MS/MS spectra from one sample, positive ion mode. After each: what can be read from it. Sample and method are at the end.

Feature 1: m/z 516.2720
{"masses": [59.048, 62.059, 71.048, 89.059, 95.085, 97.066, 107.085, 109.100, 129.054, 142.937, 147.117, 149.096, 151.111, 159.116, 167.103, 181.083, 184.073, 261.185, 287.197, 290.219, 301.215, 303.230, 319.225, 352.258, 357.241, 375.252, 376.256, 377.269, 378.275, 457.233, 473.229, 474.236, 475.244, 476.245, 500.270, 516.271], "heights": [5.4, 6.6, 5.6, 5.6, 5.2, 10.8, 9.6, 8.2, 8.0, 6.1, 5.8, 11.2, 5.5, 8.6, 6.3, 6.0, 37.4, 6.1, 5.3, 8.7, 10.7, 12.8, 17.9, 5.3, 10.4, 100.0, 25.0, 52.6, 8.1, 21.6, 16.1, 7.6, 19.2, 6.4, 6.3, 16.6], "ann": ["C3H7O+", "C2H8NO+", "C4H7O+", "C4H9O2+", "C7H11+", "C6H9O+", "C8H11+", "", "C6H9O3+", "", "C11H15+", "C10H13O+", "C10H15O+", "C12H15+", "", "", "C5H15NO4P+", "C17H25O2+", "", "", "C20H29O2+", "C20H31O2+", "C20H31O3+ (loss of C5H12NO5P)", "", "", "C23H35O4+ (loss of C2H8NO4P)", "", "C23H37O4+ (loss of C2H6NO4P)", "", "C23H38O7P+ (loss of C2H5NO)", "C23H38O8P+ (loss of C2H5N)", "", "C23H40O8P+ (loss of C2H3N)", "", "", "C25H43NO8P+ precursor"]}
Assignment: Best ion formula, uncertain: C25H43NO8P+. Elutes at 1.0 min.

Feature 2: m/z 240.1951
{"masses": [55.018, 55.055, 56.049, 65.040, 67.055, 68.050, 69.068, 79.054, 81.069, 82.064, 83.050, 84.081, 86.095, 93.071, 96.994, 100.075, 103.052, 127.053, 128.061, 130.062, 132.903, 139.041, 143.061, 152.060, 153.070, 156.069, 165.069, 167.060, 178.077, 180.917, 186.053, 191.081, 209.042, 210.047, 211.055, 223.056], "heights": [15.4, 100.0, 47.3, 23.9, 19.5, 21.8, 12.0, 34.0, 9.9, 16.9, 6.6, 6.1, 21.7, 17.3, 14.8, 33.3, 11.2, 9.8, 31.1, 6.9, 7.7, 18.0, 8.5, 6.9, 21.0, 9.4, 17.0, 7.0, 17.2, 9.2, 18.0, 11.7, 14.2, 12.8, 14.2, 8.0], "ann": ["C3H3O+ (loss of C11H23NO)", "C4H7+ (loss of C10H19NO2)", "C3H6N+ (loss of C11H20O2)", "", "C5H7+ (loss of C9H19NO2)", "C4H6N+ (loss of C10H20O2)", "", "C6H7+ (loss of C8H19NO2)", "C6H9+ (loss of C8H17NO2)", "C5H8N+ (loss of C9H18O2)", "", "C5H10N+ (loss of C9H16O2)", "", "", "", "C5H10NO+ (loss of C9H16O)", "", "", "", "", "", "", "", "", "", "", "", "", "", "", "", "", "", "", "", ""]}
Assignment: Best ion formula, uncertain: C14H26NO2+. Elutes at 1.0 min.

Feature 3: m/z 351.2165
{"masses": [53.038, 55.018, 55.054, 56.021, 57.034, 67.054, 69.033, 69.070, 72.043, 77.039, 79.053, 81.069, 83.010, 86.098, 88.021, 91.054, 92.058, 93.071, 97.011, 97.028, 103.054, 104.059, 105.068, 115.055, 119.085, 128.062, 130.075, 136.984, 142.075, 145.101, 147.078, 152.063, 156.092, 157.102, 181.066, 190.081], "heights": [10.3, 100.0, 25.2, 9.5, 21.4, 23.2, 6.2, 7.9, 6.2, 7.6, 37.2, 50.7, 4.4, 6.5, 5.1, 24.2, 4.7, 9.1, 5.1, 6.1, 4.6, 5.9, 11.8, 12.5, 7.8, 10.2, 4.8, 5.9, 4.2, 5.9, 5.1, 7.0, 4.4, 10.4, 5.7, 6.0], "ann": ["C4H5+", "C3H3O+", "C4H7+", "", "C3H5O+", "C5H7+", "C4H5O+", "C5H9+", "", "C6H5+", "C6H7+", "C6H9+", "", "", "", "C7H7+", "", "C7H9+", "", "C5H5O2+", "C8H7+", "", "", "C9H7+", "C9H11+", "C10H8+•", "", "", "", "C11H13+", "", "", "", "", "", ""]}
Assignment: Ion C20H31O5+, likely [M+H]+ of C20H30O5; structure open. Elutes at 1.0 min.
Possible structures for C20H30O5 [M+H]+ (probability): Andrographolide, C=C1CCC2C(C)(CO)C(O)CCC2(C)C1CC=C1C(=O)OCC1O 29% | CC1(C)CCCC2(C)C1CCC1(CO)OC(C3=CC(=O)OC3O)CC12 3% | not listed 68%

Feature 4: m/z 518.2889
{"masses": [62.060, 89.059, 95.085, 97.100, 98.984, 109.064, 123.080, 147.116, 151.111, 173.021, 177.128, 184.073, 184.088, 195.137, 203.141, 216.065, 275.234, 277.183, 303.232, 304.234, 321.241, 333.781, 337.242, 346.275, 360.259, 377.268, 378.272, 457.236, 458.238, 459.242, 475.245, 476.249, 477.252, 500.274, 501.278, 518.287], "heights": [24.7, 6.2, 8.3, 4.3, 4.0, 4.0, 5.6, 12.5, 10.5, 3.6, 5.7, 9.9, 3.8, 6.4, 4.4, 5.3, 3.9, 3.5, 31.5, 4.8, 6.6, 3.7, 4.0, 11.5, 12.2, 94.3, 22.0, 51.7, 17.0, 5.4, 100.0, 44.9, 9.3, 16.0, 5.4, 36.0], "ann": ["C2H8NO+", "C4H9O2+", "C7H11+", "C7H13+", "", "C7H9O+", "C8H11O+", "C11H15+", "C10H15O+", "", "C12H17O+", "C5H15NO4P+", "", "C12H19O2+", "", "C12H10NO3+", "", "", "C20H31O2+", "", "C20H33O3+ (loss of C5H12NO5P)", "", "", "C22H36NO2+ (loss of C3H9O6P)", "", "C23H37O4+ (loss of C2H8NO4P)", "", "C23H38O7P+ (loss of C2H7NO)", "", "", "C23H40O8P+ (loss of C2H5N)", "", "", "C25H43NO7P+ (loss of H2O)", "", "C25H45NO8P+ precursor"]}
Assignment: Best ion formula, uncertain: C25H45NO8P+. Class: Glycerophospholipids. Elutes at 1.0 min.

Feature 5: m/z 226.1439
{"masses": [56.049, 57.070, 69.068, 74.048, 81.046, 83.048, 93.070, 97.028, 107.025, 114.054, 125.023, 125.095, 126.053, 133.064, 133.103, 141.072, 143.087, 153.090, 153.129, 154.093, 155.083, 156.093, 159.116, 169.099, 170.084, 173.095, 177.087, 180.137, 181.087, 183.113, 188.143, 193.099, 211.113, 211.146, 212.119, 226.143], "heights": [14.6, 100.0, 15.7, 7.3, 9.7, 12.0, 14.6, 43.1, 11.2, 10.1, 97.2, 9.6, 11.5, 9.0, 14.0, 11.1, 10.3, 87.5, 13.1, 12.0, 8.7, 17.2, 8.9, 17.2, 10.0, 7.0, 11.2, 14.1, 44.8, 18.3, 11.3, 7.0, 12.6, 21.5, 12.5, 14.3], "ann": ["C3H6N+ (loss of C9H14O3)", "C4H9+ (loss of C8H11NO3)", "", "", "", "", "C7H9+ (loss of C5H11NO3)", "C5H5O2+ (loss of C7H15NO)", "", "C5H8NO2+ (loss of C7H12O)", "C6H5O3+ (loss of C6H15N)", "C8H13O+ (loss of C4H7NO2)", "", "C9H9O+ (loss of C3H11NO2)", "", "", "", "C9H13O2+ (loss of C3H7NO)", "", "", "", "C12H12+•", "", "", "", "", "", "", "", "", "", "", "", "", "", "C12H20NO3+ precursor"]}
Assignment: Ion C12H20NO3+, likely [M+H]+ of C12H19NO3; structure open. Elutes at 1.0 min.

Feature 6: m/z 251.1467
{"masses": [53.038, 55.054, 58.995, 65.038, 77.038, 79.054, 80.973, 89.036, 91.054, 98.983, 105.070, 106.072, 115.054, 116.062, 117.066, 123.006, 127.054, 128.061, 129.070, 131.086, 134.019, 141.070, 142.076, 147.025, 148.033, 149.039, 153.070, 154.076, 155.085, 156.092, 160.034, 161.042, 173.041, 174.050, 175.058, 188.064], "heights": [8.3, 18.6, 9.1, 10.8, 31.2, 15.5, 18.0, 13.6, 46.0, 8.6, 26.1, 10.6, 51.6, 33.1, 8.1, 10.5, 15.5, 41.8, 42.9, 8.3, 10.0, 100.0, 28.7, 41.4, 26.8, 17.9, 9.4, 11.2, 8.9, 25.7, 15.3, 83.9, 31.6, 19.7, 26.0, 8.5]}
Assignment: Small ions: 131.086 C10H11+, 105.070 C8H9+, 91.054 C7H7+, 79.054 C6H7+, 77.038 C6H5+, 65.038 C5H5+, 55.054 C4H7+, 53.038 C4H5+. Often a marker: 91.054 (benzyl or tropylium); isomers are possible. Formula candidates: C15H23OS+ (44% of fragment height). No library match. Elutes at 1.1 min.

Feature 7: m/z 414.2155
{"masses": [73.063, 80.057, 84.087, 86.058, 97.064, 107.083, 119.085, 120.087, 123.039, 123.121, 131.087, 133.085, 136.923, 137.093, 144.064, 145.052, 147.117, 184.118, 191.069, 195.099, 199.055, 202.089, 207.137, 223.055, 239.177, 288.133, 296.238, 298.225, 300.222, 313.286, 340.179, 371.122, 376.200, 379.214, 384.217, 414.215], "heights": [1.6, 1.0, 1.4, 0.7, 1.8, 0.9, 6.9, 1.3, 1.4, 0.6, 0.8, 1.7, 0.6, 0.7, 1.6, 1.0, 1.4, 1.1, 0.8, 1.2, 0.7, 1.0, 1.5, 0.6, 1.5, 0.7, 1.1, 1.2, 0.6, 1.0, 1.1, 0.9, 0.6, 0.9, 1.6, 100.0], "ann": ["", "", "", "", "C6H9O+", "", "C9H11+", "", "", "", "", "", "", "C4H13N2O3+", "", "C9H7NO+•", "C11H15+", "", "C11H11O3+", "C9H13N3O2+•", "", "", "", "", "", "", "", "", "", "", "C18H27KN3O+ (loss of C3H6O2)", "", "C18H31KN3O3+ (loss of C3H2)", "", "", "C21H33KN3O3+ precursor"]}
Assignment: Best ion formula, uncertain: C21H33KN3O3+. Another ion of the same compound would help confirm this. Elutes at 1.1 min.

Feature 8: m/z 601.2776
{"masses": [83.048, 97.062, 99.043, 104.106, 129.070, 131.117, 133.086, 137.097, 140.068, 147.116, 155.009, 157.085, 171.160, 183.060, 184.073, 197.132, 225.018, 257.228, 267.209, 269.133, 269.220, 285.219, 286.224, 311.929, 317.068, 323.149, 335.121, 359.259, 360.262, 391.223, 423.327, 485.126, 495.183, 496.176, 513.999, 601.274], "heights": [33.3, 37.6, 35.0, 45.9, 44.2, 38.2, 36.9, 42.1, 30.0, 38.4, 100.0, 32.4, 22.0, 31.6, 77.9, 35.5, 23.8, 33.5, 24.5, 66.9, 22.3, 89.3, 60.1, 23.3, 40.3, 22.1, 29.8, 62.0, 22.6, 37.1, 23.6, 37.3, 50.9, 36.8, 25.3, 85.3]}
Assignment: Small ions: 137.097 C9H13O+, 133.086 C6H13O3+, 129.070 C10H9+, 104.106 C5H14NO+. Often a marker: 133.086 (polyethylene glycol unit), 104.106 (choline); isomers are possible. No confident formula. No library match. Elutes at 1.4 min.

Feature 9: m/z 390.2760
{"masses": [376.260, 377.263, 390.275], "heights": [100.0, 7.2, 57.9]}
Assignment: Formula candidates: C22H36N3O3+ (82% of fragment height). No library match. Elutes at 1.4 min.

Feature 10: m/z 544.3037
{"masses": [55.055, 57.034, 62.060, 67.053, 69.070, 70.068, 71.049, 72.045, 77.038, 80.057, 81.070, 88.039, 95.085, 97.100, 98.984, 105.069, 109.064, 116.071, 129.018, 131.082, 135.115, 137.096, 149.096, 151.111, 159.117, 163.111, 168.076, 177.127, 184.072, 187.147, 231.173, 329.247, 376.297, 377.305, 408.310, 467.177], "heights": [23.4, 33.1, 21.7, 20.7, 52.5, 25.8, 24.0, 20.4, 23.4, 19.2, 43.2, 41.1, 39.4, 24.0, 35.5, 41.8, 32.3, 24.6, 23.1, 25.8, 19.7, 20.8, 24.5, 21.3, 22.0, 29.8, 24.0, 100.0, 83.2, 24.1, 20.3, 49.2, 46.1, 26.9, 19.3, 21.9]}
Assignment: Small ions: 168.076 C7H10N3O2+, 159.117 C12H15+, 116.071 C5H10NO2+, 95.085 C7H11+, 88.039 C3H6NO2+, 81.070 C6H9+, 77.038 C6H5+, 72.045 C3H6NO+, 69.070 C5H9+, 67.053 C5H7+, 62.060 C2H8NO+, 57.034 C3H5O+, 55.055 C4H7+. Formula candidates: C27H47NO8P+ (83% of fragment height). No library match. Elutes at 1.5 min.

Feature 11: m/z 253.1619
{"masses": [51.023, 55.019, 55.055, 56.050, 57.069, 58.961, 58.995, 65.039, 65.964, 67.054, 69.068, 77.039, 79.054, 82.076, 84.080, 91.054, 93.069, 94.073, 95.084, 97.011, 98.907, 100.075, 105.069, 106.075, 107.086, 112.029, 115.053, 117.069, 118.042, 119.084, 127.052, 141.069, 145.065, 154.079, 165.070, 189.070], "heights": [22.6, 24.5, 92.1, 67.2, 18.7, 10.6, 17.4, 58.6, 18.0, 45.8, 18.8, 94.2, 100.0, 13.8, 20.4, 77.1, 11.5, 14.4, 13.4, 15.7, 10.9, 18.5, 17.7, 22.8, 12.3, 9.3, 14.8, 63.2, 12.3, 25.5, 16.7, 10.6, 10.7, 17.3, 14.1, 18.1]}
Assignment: Small ions: 107.086 C8H11+, 105.069 C8H9+, 91.054 C7H7+, 84.080 C5H10N+, 79.054 C6H7+, 77.039 C6H5+, 67.054 C5H7+, 65.039 C5H5+, 57.069 C4H9+, 55.055 C4H7+, 51.023 C4H3+. Often a marker: 91.054 (benzyl or tropylium), 84.080 (lysine or pipecolate immonium); isomers are possible. No confident formula. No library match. Elutes at 1.5 min.

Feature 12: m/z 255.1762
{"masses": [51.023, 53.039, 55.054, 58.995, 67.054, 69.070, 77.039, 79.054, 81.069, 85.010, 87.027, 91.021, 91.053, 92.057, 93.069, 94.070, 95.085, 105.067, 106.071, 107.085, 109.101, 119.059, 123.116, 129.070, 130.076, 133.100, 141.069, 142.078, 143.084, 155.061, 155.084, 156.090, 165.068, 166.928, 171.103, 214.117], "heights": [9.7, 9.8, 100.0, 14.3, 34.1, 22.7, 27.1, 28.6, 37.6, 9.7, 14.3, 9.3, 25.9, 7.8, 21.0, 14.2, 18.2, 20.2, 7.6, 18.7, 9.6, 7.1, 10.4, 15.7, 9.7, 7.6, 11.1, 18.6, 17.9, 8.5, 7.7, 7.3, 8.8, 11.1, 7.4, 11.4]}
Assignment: Small ions: 129.070 C10H9+, 123.116 C9H15+, 109.101 C8H13+, 107.085 C8H11+, 95.085 C7H11+, 93.069 C7H9+, 81.069 C6H9+, 79.054 C6H7+, 69.070 C5H9+, 67.054 C5H7+, 55.054 C4H7+, 53.039 C4H5+, 51.023 C4H3+. No confident formula. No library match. Elutes at 1.5 min.

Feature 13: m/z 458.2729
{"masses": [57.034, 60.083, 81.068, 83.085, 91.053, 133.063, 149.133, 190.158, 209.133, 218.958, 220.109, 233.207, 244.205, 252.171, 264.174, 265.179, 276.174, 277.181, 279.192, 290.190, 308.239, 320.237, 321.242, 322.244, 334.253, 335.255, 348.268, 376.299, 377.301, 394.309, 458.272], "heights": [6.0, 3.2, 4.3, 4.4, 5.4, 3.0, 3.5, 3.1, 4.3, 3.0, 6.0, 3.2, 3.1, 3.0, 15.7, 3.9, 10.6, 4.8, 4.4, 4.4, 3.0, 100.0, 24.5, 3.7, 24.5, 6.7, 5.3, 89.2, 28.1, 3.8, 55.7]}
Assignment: Small ions: 91.053 C7H7+, 57.034 C3H5O+. Formula candidates: C27H40NO3S+ (83% of fragment height). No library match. Elutes at 1.6 min.

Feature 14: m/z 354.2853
{"masses": [53.039, 55.054, 57.033, 57.070, 59.049, 67.053, 69.032, 69.069, 72.044, 79.053, 81.016, 81.069, 87.029, 87.045, 91.054, 93.068, 94.072, 97.063, 103.075, 105.071, 115.052, 117.070, 119.084, 121.911, 123.079, 129.070, 141.069, 142.078, 147.116, 152.987, 153.066, 156.090, 181.099, 210.123, 220.085, 222.096], "heights": [8.1, 49.9, 8.3, 45.9, 100.0, 14.1, 7.8, 22.5, 3.8, 17.2, 5.5, 5.9, 7.6, 11.4, 14.5, 10.0, 5.1, 8.7, 5.4, 12.3, 9.2, 7.9, 8.9, 3.7, 4.6, 13.2, 6.8, 6.2, 11.3, 5.8, 4.5, 7.2, 6.3, 7.4, 10.0, 3.4], "ann": ["C4H5+", "C4H7+", "C3H5O+", "C4H9+", "C3H7O+", "C5H7+", "", "C5H9+", "", "", "", "C6H9+", "", "", "C7H7+", "", "", "", "C5H11O2+", "C8H9+", "", "C9H9+", "", "", "", "C10H9+", "", "", "C11H15+", "", "", "", "", "", "", ""]}
Assignment: Ion C17H40NO6+, likely [M+NH4]+ of C17H36O6; structure open. A better scan would help confirm this. Elutes at 1.7 min.
Possible structures for C17H36O6 [M+NH4]+ (probability): CCCCOCCOCCOCOCCOCCOCCCC 38% | not listed 62%

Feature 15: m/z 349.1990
{"masses": [55.054, 56.964, 57.070, 59.012, 67.052, 68.054, 70.941, 73.064, 77.038, 78.046, 79.054, 80.057, 81.069, 91.054, 93.069, 98.058, 107.084, 108.089, 109.064, 117.068, 121.098, 131.084, 142.078, 143.084, 145.099, 151.110, 153.068, 156.091, 157.099, 160.085, 168.090, 171.116, 174.877, 191.109, 200.928, 219.084], "heights": [68.7, 19.8, 39.2, 27.4, 25.0, 22.9, 35.0, 15.6, 54.4, 25.4, 44.2, 41.3, 66.3, 49.6, 16.1, 22.9, 38.6, 26.2, 18.8, 71.4, 21.4, 100.0, 33.3, 22.7, 37.3, 16.2, 30.9, 30.7, 18.6, 34.5, 19.1, 33.6, 21.2, 27.4, 19.5, 13.2], "ann": ["C4H7+", "", "C4H9+", "", "", "", "", "C4H9O+", "C6H5+", "C6H6+•", "C6H7+", "", "", "C7H7+", "C7H9+", "", "", "", "C7H9O+", "", "", "", "C11H10+•", "", "", "C8H16NaO+ (loss of C10H14O4)", "", "", "", "", "", "C13H15+ (loss of C5H15NaO5)", "", "", "", ""]}
Assignment: Best ion formula, uncertain: C18H30NaO5+. Elutes at 1.7 min.

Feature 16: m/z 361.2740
{"masses": [51.023, 53.039, 55.018, 55.054, 57.034, 57.070, 65.038, 67.054, 68.057, 69.033, 69.069, 77.038, 78.042, 79.054, 80.058, 81.069, 91.054, 92.055, 93.070, 95.084, 98.963, 103.053, 105.070, 106.071, 117.068, 120.010, 129.069, 131.086, 142.078, 143.084, 152.059, 159.116, 183.081, 229.098, 271.146, 289.049], "heights": [7.4, 9.7, 15.2, 84.2, 33.6, 21.6, 39.4, 71.1, 9.5, 19.2, 33.5, 39.7, 3.9, 100.0, 12.6, 63.3, 62.5, 3.4, 19.1, 5.7, 3.8, 11.8, 21.5, 10.1, 6.5, 7.4, 12.2, 15.0, 8.3, 4.6, 9.7, 11.3, 10.0, 3.5, 9.3, 8.3], "ann": ["C4H3+", "C4H5+", "C3H3O+", "C4H7+", "C3H5O+", "C4H9+", "C5H5+", "C5H7+", "", "C4H5O+", "C5H9+", "C6H5+", "", "C6H7+", "", "C6H9+", "C7H7+", "", "C7H9+", "", "", "", "C8H9+", "", "", "", "", "C10H11+", "", "", "", "", "C13H11O+ (loss of C10H26O2)", "", "", ""]}
Assignment: Ion C23H37O3+, likely [M+H]+ of C23H36O3; structure open. Elutes at 1.7 min.

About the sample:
Source: Tunicata
Mass spectrometer: 6545 Q-TOF LC/MS
Study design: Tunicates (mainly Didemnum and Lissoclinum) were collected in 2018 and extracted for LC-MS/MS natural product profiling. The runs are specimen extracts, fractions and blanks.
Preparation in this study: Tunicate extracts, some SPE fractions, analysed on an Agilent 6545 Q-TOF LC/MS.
Material: tunicate
Method: Agilent 6545 Q-TOF LC/MS
Data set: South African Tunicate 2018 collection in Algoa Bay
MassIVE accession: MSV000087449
